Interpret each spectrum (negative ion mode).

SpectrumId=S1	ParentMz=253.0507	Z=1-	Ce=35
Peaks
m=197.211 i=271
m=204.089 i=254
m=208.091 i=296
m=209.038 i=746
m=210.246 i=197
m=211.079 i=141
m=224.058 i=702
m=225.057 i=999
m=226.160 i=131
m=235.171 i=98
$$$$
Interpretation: Tentative composition C15H9O4-. tR 55.9 min.

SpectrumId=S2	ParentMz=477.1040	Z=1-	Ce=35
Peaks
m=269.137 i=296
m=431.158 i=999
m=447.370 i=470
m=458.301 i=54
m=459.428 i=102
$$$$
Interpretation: Tentative composition C22H21O12-. This scan alone may not settle the call. Some main peaks are unassigned, so the spectrum may be mixed. tR 45.8 min.

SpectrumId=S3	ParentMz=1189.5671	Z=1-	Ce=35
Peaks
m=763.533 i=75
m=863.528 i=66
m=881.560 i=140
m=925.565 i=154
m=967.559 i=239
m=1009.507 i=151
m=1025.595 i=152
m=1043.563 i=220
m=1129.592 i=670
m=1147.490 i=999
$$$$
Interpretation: Tentative composition C57H89O26-. Some main peaks are unassigned, so the spectrum may be mixed. tR 54.4 min.

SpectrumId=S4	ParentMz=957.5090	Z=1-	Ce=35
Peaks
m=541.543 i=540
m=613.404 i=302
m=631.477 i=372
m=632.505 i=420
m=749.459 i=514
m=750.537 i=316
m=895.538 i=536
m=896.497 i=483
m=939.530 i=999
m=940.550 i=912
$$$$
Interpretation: Tentative composition C48H77O19-. tR 54.4 min.

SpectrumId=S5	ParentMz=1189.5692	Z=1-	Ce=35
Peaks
m=835.499 i=103
m=863.456 i=105
m=881.581 i=215
m=925.413 i=238
m=967.476 i=143 C45H75O22-
m=1009.482 i=215
m=1025.453 i=135
m=1043.465 i=343
m=1129.518 i=851 C54H81O25-
m=1147.481 i=999
$$$$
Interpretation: Tentative composition C57H89O26-. tR 51.8 min.

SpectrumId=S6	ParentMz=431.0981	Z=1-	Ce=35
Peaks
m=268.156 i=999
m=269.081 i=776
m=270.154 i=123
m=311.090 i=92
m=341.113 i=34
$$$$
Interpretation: Tentative composition C21H19O10-. This ion alone may not settle the call. Some main peaks are unassigned, so the spectrum may be mixed. tR 46.1 min.

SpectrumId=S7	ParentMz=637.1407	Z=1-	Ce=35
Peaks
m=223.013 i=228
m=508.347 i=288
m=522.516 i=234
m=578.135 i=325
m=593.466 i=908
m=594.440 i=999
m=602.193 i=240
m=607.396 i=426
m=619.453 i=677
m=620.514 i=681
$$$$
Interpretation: Tentative composition C28H29O17-. Some main peaks are unassigned, so the spectrum may be mixed. tR 46.8 min.

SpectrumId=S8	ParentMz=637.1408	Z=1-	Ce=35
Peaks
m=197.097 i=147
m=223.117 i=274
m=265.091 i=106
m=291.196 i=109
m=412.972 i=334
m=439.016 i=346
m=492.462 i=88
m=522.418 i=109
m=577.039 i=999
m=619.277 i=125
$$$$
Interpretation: Tentative composition C28H29O17-. Some main peaks are unassigned, so the spectrum may be mixed. tR 47.1 min.

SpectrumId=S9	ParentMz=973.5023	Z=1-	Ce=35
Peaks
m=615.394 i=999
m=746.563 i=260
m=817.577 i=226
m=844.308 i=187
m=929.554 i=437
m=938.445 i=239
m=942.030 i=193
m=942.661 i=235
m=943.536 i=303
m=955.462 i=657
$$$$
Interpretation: Tentative composition C48H77O20-. Some main peaks are unassigned, so the spectrum may be mixed. tR 55.9 min.

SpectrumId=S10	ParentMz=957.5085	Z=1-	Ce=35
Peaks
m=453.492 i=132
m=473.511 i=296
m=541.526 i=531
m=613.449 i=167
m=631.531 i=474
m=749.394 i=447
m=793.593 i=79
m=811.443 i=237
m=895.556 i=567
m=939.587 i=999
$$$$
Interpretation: Tentative composition C48H77O19-. tR 55.0 min.

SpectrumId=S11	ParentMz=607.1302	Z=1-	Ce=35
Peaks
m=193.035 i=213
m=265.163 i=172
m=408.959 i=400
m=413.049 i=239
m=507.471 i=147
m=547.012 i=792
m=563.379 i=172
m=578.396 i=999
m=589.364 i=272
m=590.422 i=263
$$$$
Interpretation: Tentative composition C27H27O16-. Some main peaks are unassigned, so the spectrum may be mixed. tR 49.2 min.

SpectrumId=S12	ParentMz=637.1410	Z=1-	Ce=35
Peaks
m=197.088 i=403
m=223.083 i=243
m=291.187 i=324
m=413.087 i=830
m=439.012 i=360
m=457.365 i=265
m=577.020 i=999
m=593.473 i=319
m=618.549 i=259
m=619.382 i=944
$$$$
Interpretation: Tentative composition C28H29O17-. Some main peaks are unassigned, so the spectrum may be mixed. tR 49.5 min.

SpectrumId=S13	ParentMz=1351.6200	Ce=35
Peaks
m=1025.613 i=144
m=1043.532 i=193 C48H83O24-
m=1187.531 i=471
m=1204.713 i=240
m=1205.558 i=985 C57H89O27-
m=1247.573 i=441 C59H91O28-
m=1290.926 i=215
m=1291.649 i=582
m=1309.572 i=999 C60H93O31-
m=1333.408 i=222
$$$$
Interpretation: Tentative composition C63H99O31-. tR 51.4 min.
Ranked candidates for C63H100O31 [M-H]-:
Foetidissimoside b, CC1OC(OC2C(OC(=O)C34CCC(C)(C)CC3C3=CCC5C6(C)CCC(OC7OC(C(=O)O)C(O)C(O)C7O)C(C)(C)C6CCC5(C)C3(C)CC4O)OCC(O)C2O)C(O)C(OC2OCC(O)C(OC3OC(CO)C(O)C(O)C3O)C2O)C1OC1OCC(O)C(O)C1O: 15%
something else: 85%

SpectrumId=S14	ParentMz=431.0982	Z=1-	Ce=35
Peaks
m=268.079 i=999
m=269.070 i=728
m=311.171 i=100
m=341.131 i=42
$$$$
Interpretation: Tentative composition C21H19O10-. This ion alone may not settle the call. tR 46.0 min.

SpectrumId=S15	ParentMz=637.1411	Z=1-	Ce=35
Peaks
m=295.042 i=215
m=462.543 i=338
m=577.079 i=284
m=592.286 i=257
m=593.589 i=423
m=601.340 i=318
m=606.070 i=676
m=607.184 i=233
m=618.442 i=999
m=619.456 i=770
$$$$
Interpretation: Tentative composition C28H29O17-. Some main peaks are unassigned, so the spectrum may be mixed. tR 51.1 min.

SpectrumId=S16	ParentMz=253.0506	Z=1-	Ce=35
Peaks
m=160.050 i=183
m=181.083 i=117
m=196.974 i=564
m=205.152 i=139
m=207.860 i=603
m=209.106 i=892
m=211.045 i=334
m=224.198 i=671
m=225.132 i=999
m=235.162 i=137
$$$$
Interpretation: Tentative composition C15H9O4-. This scan alone may not settle the call. Some main peaks are unassigned, so the spectrum may be mixed. tR 55.9 min.

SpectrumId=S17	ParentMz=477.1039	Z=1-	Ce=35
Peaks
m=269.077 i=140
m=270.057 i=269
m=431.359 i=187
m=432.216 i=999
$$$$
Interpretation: Tentative composition C22H21O12-. This scan alone may not settle the call. Some main peaks are unassigned, so the spectrum may be mixed. tR 46.0 min.

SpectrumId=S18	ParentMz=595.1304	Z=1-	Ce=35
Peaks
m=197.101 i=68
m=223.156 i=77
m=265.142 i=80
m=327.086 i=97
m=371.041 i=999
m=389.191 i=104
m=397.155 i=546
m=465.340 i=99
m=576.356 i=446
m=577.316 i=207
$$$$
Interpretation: Tentative composition C26H27O16-. Some main peaks are unassigned, so the spectrum may be mixed. tR 46.2 min.

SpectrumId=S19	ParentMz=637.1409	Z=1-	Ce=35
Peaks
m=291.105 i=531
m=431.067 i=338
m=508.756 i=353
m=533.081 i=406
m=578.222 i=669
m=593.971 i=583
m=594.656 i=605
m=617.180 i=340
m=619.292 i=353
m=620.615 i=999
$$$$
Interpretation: Tentative composition C28H29O17-. Some main peaks are unassigned, so the spectrum may be mixed. tR 50.8 min.

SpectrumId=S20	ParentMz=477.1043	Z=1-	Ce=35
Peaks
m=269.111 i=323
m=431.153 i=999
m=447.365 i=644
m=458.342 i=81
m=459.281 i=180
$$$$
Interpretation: Tentative composition C22H21O12-. This scan alone may not settle the call. Some main peaks are unassigned, so the spectrum may be mixed. tR 45.8 min.

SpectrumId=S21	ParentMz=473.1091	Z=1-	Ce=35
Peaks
m=268.037 i=999
m=269.052 i=588 C8H13O10-
m=413.144 i=166
$$$$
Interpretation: Tentative composition C23H21O11-. tR 54.1 min.
Ranked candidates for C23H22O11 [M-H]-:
Acetylgenistin, CC(=O)OCC1OC(Oc2cc(O)c3c(=O)c(-c4ccc(O)cc4)coc3c2)C(O)C(O)C1O: 23%
CC(=O)OCC1OC(Oc2cc(O)cc3occ(-c4ccc(O)cc4)c(=O)c23)C(O)C(O)C1O: 4%
something else: 73%

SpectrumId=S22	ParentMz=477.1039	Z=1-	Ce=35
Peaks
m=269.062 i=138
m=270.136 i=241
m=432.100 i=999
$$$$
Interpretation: Tentative composition C22H21O12-. This scan alone may not settle the call. Some main peaks are unassigned, so the spectrum may be mixed. tR 46.0 min.

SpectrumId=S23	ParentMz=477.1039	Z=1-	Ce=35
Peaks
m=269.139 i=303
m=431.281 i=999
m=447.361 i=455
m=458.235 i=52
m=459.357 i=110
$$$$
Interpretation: Tentative composition C22H21O12-. This scan alone may not settle the call. Some main peaks are unassigned, so the spectrum may be mixed. tR 45.8 min.

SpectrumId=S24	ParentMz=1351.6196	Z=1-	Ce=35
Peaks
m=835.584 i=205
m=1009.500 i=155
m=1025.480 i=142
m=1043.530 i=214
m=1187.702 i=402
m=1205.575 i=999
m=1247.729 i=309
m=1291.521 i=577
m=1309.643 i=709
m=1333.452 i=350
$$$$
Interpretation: Tentative composition C63H99O31-. Some main peaks are unassigned, so the spectrum may be mixed. tR 49.4 min.

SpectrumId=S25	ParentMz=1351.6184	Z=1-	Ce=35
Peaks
m=835.597 i=281 C48H83O11-
m=991.275 i=99 C38H55O30-
m=1043.506 i=186
m=1187.522 i=335
m=1189.660 i=141
m=1205.574 i=999
m=1247.595 i=276
m=1291.548 i=414 C60H91O30-
m=1309.485 i=692
m=1333.559 i=260
$$$$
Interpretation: Tentative composition C63H99O31-. tR 49.4 min.
Ranked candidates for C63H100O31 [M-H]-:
Foetidissimoside b, CC1OC(OC2C(OC(=O)C34CCC(C)(C)CC3C3=CCC5C6(C)CCC(OC7OC(C(=O)O)C(O)C(O)C7O)C(C)(C)C6CCC5(C)C3(C)CC4O)OCC(O)C2O)C(O)C(OC2OCC(O)C(OC3OC(CO)C(O)C(O)C3O)C2O)C1OC1OCC(O)C(O)C1O: 10%
something else: 90%

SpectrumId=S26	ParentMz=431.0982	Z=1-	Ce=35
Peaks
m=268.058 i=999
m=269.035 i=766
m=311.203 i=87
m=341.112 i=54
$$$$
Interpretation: Tentative composition C21H19O10-. This ion alone may not settle the call. tR 46.0 min.

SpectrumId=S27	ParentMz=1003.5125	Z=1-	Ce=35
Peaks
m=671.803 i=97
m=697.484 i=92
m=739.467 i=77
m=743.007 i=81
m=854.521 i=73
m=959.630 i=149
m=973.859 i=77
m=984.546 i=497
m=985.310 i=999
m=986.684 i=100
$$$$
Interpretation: Tentative composition C49H79O21-. Some main peaks are unassigned, so the spectrum may be mixed. tR 55.3 min.

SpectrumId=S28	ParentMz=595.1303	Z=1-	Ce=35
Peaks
m=197.056 i=65
m=265.158 i=69 C19H21O-
m=327.221 i=103
m=353.068 i=55 C19H13O7-
m=371.100 i=999 C16H19O10-
m=389.073 i=140 C15H17O12-
m=397.071 i=453 C24H13O6-
m=465.266 i=170
m=576.325 i=720
m=577.363 i=407
$$$$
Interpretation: Tentative composition C26H27O16-. tR 46.2 min.

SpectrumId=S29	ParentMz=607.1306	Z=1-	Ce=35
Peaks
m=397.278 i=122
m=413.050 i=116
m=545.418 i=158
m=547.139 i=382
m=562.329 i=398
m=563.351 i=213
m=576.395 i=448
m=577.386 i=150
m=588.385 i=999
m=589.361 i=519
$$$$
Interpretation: Tentative composition C27H27O16-. Some main peaks are unassigned, so the spectrum may be mixed. tR 46.9 min.

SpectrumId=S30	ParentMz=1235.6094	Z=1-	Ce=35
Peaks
m=865.480 i=480 C42H73O18-
m=891.416 i=260
m=909.487 i=951
m=910.477 i=288
m=1027.537 i=627 C48H83O23-
m=1028.547 i=464
m=1173.528 i=957 C56H85O26-
m=1174.493 i=529
m=1217.573 i=999
m=1218.606 i=531
$$$$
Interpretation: Tentative composition C59H95O27-. tR 48.7 min.

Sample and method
Listed for the study as a whole: food metagenome, blank sample
Mass spectrometer: LTQ-FT (Thermo Fisher Scientific)
Sample: organism: food metagenome; food: Natto
Study: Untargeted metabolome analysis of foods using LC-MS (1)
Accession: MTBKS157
